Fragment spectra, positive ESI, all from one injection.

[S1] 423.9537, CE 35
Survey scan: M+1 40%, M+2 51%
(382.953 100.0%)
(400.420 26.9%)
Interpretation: Reads as inorganic or metal-containing ion. A better scan would help confirm this. Confidence 0.78. tR 571 s.

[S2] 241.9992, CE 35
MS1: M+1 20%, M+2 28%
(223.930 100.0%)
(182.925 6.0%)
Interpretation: Reads as inorganic or metal-containing ion. Confidence 0.65. tR 572 s.

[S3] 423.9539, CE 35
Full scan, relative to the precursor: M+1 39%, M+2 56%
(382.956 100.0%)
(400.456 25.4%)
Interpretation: Reads as inorganic or metal-containing ion. A better scan would help confirm this. Confidence 0.78. tR 572 s.

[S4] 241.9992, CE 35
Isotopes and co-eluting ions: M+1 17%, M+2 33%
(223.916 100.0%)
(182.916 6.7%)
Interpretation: Reads as inorganic or metal-containing ion. Confidence 0.65. tR 574 s.

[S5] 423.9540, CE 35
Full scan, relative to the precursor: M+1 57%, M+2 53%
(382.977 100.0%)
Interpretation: Reads as inorganic or metal-containing ion. A better scan would help confirm this. Confidence 0.78. tR 574 s.

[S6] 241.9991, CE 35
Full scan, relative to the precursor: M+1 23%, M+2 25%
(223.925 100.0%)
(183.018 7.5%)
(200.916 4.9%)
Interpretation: Reads as inorganic or metal-containing ion. Confidence 0.80. tR 575 s.

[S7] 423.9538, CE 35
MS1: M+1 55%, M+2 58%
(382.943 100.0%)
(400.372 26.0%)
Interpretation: Reads as inorganic or metal-containing ion. A better scan would help confirm this. Confidence 0.78. tR 575 s.

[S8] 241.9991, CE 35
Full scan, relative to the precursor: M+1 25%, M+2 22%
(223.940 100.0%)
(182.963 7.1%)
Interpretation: Reads as inorganic or metal-containing ion. A better scan would help confirm this. Confidence 0.78. tR 577 s.

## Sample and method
Listed for the study as a whole: Petroselinum crispum, blank sample
MS platform: LTQ-FT (Thermo Fisher Scientific)
Run details: treatment: cultivation shelf grown; organism: Petroselinum crispum; cultivar: Paramount; tissue: root
Dataset: LC-MS analysis of parsley
